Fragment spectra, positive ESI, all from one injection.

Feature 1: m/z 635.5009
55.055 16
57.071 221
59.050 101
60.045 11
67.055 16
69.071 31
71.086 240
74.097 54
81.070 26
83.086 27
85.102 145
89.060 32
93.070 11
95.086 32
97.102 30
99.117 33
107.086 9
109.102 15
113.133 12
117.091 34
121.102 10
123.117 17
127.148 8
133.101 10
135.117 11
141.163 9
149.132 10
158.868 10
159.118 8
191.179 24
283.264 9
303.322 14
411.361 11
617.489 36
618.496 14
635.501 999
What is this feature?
Low-mass fragments fit 117.091 C6H13O2+, 109.102 C8H13+, 99.117 C7H15+, 97.102 C7H13+, 95.086 C7H11+, 89.060 C4H9O2+, 85.102 C6H13+, 83.086 C6H11+, 81.070 C6H9+. No confident formula. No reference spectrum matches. Retention 711 s.

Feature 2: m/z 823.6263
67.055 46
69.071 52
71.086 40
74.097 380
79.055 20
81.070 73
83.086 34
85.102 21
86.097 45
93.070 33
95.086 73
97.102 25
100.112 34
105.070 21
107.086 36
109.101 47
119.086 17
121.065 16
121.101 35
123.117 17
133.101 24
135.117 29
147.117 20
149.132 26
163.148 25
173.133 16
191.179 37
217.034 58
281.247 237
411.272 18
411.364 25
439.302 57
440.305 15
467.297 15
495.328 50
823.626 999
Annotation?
Low-mass fragments fit 163.148 C12H19+, 149.132 C11H17+, 109.101 C8H13+, 107.086 C8H11+, 105.070 C8H9+, 100.112 C6H14N+, 97.102 C7H13+, 95.086 C7H11+, 93.070 C7H9+, 86.097 C5H12N+, 85.102 C6H13+, 81.070 C6H9+, 79.055 C6H7+, 74.097 C4H12N+, 71.086 C5H11+. No confident formula. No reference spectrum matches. Retention 711 s.

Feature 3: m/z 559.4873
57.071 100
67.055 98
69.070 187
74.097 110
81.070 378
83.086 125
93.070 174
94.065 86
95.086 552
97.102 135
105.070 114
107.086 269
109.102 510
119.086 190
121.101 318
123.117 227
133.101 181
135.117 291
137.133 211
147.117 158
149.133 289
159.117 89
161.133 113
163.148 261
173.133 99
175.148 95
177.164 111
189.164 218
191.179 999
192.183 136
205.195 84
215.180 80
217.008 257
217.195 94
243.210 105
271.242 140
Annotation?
Low-mass fragments fit 163.148 C12H19+, 161.133 C12H17+, 149.133 C11H17+, 137.133 C10H17+, 119.086 C9H11+, 109.102 C8H13+, 107.086 C8H11+, 105.070 C8H9+, 97.102 C7H13+, 95.086 C7H11+, 94.065 C6H8N+, 93.070 C7H9+, 83.086 C6H11+, 81.070 C6H9+, 74.097 C4H12N+. No confident formula. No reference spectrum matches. Retention 711 s.

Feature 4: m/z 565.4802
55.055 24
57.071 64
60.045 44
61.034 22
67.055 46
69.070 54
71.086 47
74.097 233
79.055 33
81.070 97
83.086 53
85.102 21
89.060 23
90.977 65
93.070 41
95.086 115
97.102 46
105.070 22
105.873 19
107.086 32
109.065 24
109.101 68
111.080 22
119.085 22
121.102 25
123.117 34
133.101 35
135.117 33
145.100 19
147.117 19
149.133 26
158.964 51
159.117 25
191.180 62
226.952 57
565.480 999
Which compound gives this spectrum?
Low-mass fragments fit 119.085 C9H11+, 109.101 C8H13+, 109.065 C7H9O+, 107.086 C8H11+, 105.070 C8H9+, 97.102 C7H13+, 95.086 C7H11+, 93.070 C7H9+, 89.060 C4H9O2+, 85.102 C6H13+, 83.086 C6H11+, 79.055 C6H7+, 74.097 C4H12N+, 69.070 C5H9+. No confident formula. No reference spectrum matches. Retention 711 s.

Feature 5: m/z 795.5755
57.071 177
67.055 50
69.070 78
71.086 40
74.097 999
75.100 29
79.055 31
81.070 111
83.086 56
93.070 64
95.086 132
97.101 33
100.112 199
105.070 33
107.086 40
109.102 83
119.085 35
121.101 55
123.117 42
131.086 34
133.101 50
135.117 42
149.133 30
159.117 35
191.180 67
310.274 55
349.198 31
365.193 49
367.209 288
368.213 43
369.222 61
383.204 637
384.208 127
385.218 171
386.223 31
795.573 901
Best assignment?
Low-mass fragments fit 109.102 C8H13+, 100.112 C6H14N+, 95.086 C7H11+, 93.070 C7H9+, 83.086 C6H11+, 81.070 C6H9+, 67.055 C5H7+. No confident formula. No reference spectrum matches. Retention 712 s.

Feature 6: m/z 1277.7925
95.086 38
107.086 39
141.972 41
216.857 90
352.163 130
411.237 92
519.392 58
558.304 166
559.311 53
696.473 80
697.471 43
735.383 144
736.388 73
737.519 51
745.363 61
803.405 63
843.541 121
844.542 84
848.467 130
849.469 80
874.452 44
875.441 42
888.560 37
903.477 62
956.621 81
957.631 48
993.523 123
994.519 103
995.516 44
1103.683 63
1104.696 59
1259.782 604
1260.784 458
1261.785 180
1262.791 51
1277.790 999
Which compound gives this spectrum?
Neutral losses: H2O to 1259.782. Low-mass fragments fit 107.086 C8H11+, 95.086 C7H11+. No confident formula. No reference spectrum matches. Retention 713 s.

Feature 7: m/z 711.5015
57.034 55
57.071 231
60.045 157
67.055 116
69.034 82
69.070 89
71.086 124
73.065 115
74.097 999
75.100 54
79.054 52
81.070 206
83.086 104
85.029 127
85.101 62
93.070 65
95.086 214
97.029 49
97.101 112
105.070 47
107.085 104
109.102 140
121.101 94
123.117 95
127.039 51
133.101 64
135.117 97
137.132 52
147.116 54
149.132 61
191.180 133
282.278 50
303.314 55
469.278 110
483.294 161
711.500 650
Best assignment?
Low-mass fragments fit 149.132 C11H17+, 137.132 C10H17+, 127.039 C6H7O3+, 109.102 C8H13+, 107.085 C8H11+, 97.101 C7H13+, 95.086 C7H11+, 93.070 C7H9+, 85.101 C6H13+, 85.029 C4H5O2+, 83.086 C6H11+, 81.070 C6H9+, 79.054 C6H7+, 74.097 C4H12N+, 69.070 C5H9+, 69.034 C4H5O+, 57.034 C3H5O+. No confident formula. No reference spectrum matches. Retention 713 s.

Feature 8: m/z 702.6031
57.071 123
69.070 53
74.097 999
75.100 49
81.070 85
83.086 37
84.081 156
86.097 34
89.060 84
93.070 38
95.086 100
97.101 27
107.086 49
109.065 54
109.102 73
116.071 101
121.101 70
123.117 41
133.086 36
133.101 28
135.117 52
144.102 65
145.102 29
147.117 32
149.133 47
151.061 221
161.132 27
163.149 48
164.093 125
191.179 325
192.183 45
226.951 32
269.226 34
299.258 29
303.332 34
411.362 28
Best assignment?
Tentative composition C44H80NO5+. Estimated probability 0.82. Retention 715 s.
Peak formulas, by exact mass: 57.071 = C4H9+; 69.070 = C5H9+; 81.070 = C6H9+; 95.086 = C7H11+; 107.086 = C8H11+; 109.065 = C7H9O+; 109.102 = C8H13+; 149.133 = C11H17+; 163.149 = C12H19+; 164.093 = C6H14NO4+; 191.179 = C14H23+

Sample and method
Source given for the study: environmental samples
Acquired on: Q Exactive HF
Preparation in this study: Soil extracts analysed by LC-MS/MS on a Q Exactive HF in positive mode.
Material: forest soil
Setting: forest
Method: positive mode LC-MS/MS, Q Exactive HF
Dataset: Tuebingen Forest Soil Meta-Metabolome
Repository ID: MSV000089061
